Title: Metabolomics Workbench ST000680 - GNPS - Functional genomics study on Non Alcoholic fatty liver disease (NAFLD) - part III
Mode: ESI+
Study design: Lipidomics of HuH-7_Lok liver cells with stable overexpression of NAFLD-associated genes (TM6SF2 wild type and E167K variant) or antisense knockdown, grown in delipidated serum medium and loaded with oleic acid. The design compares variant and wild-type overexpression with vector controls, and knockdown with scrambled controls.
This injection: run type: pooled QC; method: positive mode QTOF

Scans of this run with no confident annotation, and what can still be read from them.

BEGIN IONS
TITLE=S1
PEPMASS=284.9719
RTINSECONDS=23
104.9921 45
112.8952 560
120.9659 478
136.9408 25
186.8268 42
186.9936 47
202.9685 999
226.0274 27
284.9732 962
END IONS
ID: Reads as inorganic or metal-containing ion.

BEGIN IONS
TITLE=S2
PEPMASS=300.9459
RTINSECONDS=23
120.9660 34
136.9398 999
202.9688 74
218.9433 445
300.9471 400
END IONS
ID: Reads as inorganic or metal-containing ion.

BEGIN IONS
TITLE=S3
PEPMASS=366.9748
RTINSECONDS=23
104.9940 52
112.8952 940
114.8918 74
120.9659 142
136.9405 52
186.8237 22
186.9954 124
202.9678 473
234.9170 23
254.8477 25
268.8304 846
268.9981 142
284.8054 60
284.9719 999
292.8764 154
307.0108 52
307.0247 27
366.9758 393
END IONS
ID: Reads as inorganic or metal-containing ion.

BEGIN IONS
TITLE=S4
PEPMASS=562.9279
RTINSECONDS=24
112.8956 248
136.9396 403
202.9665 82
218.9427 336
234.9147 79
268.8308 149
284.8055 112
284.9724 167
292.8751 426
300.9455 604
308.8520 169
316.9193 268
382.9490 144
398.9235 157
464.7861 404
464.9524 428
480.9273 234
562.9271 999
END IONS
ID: Reads as inorganic or metal-containing ion.

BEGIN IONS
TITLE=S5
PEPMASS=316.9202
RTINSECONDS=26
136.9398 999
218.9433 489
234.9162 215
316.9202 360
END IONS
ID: Probably not a sample metabolite as such: salt cluster ion, C4H9O8PNaK2+.

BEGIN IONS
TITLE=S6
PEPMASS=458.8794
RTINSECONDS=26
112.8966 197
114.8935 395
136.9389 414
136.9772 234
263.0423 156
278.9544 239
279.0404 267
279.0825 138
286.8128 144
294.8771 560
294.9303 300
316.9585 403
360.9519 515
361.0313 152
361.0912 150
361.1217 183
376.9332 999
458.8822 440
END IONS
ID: Reads as inorganic or metal-containing ion.

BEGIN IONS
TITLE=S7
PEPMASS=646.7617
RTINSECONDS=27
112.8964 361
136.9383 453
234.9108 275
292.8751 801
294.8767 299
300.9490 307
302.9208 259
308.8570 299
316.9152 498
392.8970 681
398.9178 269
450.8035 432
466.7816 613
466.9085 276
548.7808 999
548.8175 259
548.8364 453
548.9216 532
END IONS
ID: Reads as inorganic or metal-containing ion.

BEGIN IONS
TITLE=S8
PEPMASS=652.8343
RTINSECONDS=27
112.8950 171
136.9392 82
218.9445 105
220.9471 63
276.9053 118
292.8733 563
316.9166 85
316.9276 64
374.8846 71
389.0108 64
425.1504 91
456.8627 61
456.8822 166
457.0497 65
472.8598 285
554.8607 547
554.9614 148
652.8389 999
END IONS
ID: Reads as inorganic or metal-containing ion.

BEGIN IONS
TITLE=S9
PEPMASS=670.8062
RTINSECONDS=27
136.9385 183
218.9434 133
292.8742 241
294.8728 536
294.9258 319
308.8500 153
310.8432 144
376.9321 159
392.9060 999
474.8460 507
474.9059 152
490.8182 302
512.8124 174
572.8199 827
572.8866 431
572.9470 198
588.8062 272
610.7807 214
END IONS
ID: Reads as inorganic or metal-containing ion.

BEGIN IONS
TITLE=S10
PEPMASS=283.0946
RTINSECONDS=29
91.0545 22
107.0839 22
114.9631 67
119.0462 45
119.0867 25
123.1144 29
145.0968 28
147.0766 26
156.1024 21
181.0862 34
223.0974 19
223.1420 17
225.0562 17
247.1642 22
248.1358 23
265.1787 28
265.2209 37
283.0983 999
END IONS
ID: Small ions: 156.1024 C8H14NO2+, 145.0968 C6H13N2O2+, 91.0545 C7H7+.

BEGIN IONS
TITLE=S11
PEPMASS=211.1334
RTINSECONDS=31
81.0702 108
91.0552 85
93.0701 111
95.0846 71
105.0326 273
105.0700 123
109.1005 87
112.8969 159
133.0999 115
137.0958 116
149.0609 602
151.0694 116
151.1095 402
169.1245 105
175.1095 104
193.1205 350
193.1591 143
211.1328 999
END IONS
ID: Composition C12H19O3+; not identified further.

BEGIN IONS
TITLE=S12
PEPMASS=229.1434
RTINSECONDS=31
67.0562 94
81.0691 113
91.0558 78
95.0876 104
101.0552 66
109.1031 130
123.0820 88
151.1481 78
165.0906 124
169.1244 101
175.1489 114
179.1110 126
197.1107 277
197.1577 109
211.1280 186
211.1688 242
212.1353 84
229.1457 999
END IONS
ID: Small ions: 151.1481 C11H19+, 81.0691 C6H9+.

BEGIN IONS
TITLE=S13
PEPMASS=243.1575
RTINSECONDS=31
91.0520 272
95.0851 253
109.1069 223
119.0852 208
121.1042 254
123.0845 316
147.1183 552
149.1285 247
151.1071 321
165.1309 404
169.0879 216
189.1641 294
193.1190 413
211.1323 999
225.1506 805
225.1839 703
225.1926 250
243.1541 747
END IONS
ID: Small ions: 149.1285 C6H17N2O2+, 95.0851 C7H11+.

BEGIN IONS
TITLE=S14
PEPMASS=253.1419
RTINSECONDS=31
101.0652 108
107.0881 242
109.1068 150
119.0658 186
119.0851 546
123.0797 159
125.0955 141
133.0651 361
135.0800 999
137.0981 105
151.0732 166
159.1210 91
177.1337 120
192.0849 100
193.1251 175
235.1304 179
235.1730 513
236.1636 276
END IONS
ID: Neutral losses: H2O to 235.1304. Small ions: 119.0851 C9H11+.

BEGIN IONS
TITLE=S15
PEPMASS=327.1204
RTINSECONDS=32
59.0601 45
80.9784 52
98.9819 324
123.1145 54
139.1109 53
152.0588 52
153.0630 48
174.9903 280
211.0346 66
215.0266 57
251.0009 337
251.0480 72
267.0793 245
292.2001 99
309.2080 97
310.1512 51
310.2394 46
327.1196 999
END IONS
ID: Small ions: 59.0601 C2H7N2+.
